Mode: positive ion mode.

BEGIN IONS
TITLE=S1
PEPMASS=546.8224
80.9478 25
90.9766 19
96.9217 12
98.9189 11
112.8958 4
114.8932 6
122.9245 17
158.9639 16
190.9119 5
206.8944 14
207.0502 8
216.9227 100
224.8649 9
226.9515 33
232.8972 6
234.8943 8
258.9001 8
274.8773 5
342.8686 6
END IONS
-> Likely inorganic or metal-containing ion. RT 1.4 min.

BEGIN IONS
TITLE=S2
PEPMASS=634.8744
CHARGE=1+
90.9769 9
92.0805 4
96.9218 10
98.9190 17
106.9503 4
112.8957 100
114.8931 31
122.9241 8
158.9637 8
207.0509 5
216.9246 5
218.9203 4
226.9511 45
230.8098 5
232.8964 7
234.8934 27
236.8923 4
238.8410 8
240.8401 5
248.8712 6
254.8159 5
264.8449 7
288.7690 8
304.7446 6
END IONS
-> Likely inorganic or metal-containing ion. RT 1.4 min.

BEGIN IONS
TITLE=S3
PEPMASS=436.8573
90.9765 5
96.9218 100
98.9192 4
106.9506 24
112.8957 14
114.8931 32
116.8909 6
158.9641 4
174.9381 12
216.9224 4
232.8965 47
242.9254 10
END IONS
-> Likely inorganic or metal-containing ion. RT 1.4 min.

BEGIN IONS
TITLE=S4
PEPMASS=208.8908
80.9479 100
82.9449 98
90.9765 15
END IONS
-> Likely inorganic or metal-containing ion. RT 1.5 min.

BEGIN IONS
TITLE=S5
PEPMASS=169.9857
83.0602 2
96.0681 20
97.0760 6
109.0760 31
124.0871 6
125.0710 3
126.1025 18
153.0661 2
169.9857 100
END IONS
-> Unknown. RT 1.5 min.

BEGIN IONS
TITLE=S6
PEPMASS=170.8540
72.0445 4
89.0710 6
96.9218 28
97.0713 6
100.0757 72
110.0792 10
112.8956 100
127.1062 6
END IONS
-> No annotation. RT 1.5 min.

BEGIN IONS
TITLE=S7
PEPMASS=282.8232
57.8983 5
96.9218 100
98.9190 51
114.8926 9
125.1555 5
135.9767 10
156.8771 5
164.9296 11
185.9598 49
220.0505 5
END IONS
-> Likely inorganic or metal-containing ion. RT 1.5 min.

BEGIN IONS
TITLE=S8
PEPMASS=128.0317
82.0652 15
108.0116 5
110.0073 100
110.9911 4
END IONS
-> Ion formula C3H7NNaO3+; adduct and structure open. Another ion of the same compound would help confirm this. RT 1.5 min.

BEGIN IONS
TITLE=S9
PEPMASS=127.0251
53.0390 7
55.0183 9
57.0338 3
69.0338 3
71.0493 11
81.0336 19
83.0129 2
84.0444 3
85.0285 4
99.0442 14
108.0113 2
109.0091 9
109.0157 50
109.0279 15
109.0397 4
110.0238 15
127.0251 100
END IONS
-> Ion formula probably C2H8NO3S+. What was isolated is the M+1 isotope of that ion. RT 1.5 min.

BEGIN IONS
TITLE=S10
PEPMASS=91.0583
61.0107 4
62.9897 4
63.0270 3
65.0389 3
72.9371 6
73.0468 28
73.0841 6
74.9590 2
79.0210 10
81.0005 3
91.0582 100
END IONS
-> Losses from the precursor: H2O to 73.0468. RT 1.6 min.

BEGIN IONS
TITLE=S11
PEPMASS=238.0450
176.9922 11 C3H7NaO5P+ loss of C2H7NO
195.0029 100 C3H9NaO6P+ loss of C2H5N
238.0448 15 precursor
END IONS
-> [M+Na]+ of C5H14NO6P; best candidate, uncertain: glycerol-3-phosphoethanolamine, NCCOP(=O)(O)OCC(O)CO. Class: Glycerophospholipids. RT 1.6 min.
Candidates for C5H14NO6P [M+Na]+, with the chance of each: glycerol-3-phosphoethanolamine, NCCOP(=O)(O)OCC(O)CO, p=61%; not listed, p=39%

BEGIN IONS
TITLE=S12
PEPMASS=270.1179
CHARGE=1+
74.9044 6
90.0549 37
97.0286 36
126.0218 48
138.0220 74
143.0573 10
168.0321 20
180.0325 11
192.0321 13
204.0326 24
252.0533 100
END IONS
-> Ion formula probably C9H20NO8+. Another ion of the same compound would help confirm this. Much of the strong signal is not assigned to this ion. RT 1.6 min.

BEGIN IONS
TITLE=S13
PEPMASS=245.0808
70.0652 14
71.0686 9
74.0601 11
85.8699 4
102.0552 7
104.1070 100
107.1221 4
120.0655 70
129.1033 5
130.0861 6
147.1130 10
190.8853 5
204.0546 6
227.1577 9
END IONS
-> Low-mass fragments fit 147.1130 C6H15N2O2+, 130.0861 C6H12NO2+, 120.0655 C4H10NO3+, 104.1070 C5H14NO+, 102.0552 C4H8NO2+, 74.0601 C3H8NO+, 70.0652 C4H8N+. RT 1.6 min.

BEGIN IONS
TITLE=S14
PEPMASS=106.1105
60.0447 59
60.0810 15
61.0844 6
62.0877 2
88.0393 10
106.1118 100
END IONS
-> Low-mass fragments fit 60.0810 C3H10N+. RT 1.6 min.

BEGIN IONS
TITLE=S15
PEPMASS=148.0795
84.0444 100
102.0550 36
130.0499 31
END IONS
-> [M+H]+ of C5H10N2O3, probably Glutamine, NC(=O)CCC(N)C(=O)O. Class: Carboxylic acids and derivatives. What was isolated is the M+1 isotope of that ion. RT 1.6 min.

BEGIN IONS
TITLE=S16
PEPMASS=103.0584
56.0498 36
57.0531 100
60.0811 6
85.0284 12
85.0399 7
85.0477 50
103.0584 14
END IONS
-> Ion formula probably C4H8NO2+. What was isolated is the M+1 isotope of that ion. RT 1.6 min.

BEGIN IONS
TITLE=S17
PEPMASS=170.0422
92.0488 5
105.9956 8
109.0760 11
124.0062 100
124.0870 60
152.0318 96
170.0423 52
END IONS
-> Ion formula C5H9NNaO4+; adduct and structure open. RT 1.6 min.

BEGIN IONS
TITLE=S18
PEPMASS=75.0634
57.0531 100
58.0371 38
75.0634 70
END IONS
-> Ion formula C3H8NO+; adduct and structure open. What was isolated is the M+1 isotope of that ion. RT 1.6 min.

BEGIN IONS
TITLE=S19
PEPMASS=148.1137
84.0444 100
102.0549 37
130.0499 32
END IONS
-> Unknown. RT 1.6 min.

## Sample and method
Organism: Homo sapiens
Preparation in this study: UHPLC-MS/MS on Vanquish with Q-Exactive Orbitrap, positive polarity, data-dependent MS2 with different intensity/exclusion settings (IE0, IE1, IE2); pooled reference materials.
Run details: material: vaginal fluid; method: LC-MS/MS positive, data-dependent MS2 setting IE1
Study: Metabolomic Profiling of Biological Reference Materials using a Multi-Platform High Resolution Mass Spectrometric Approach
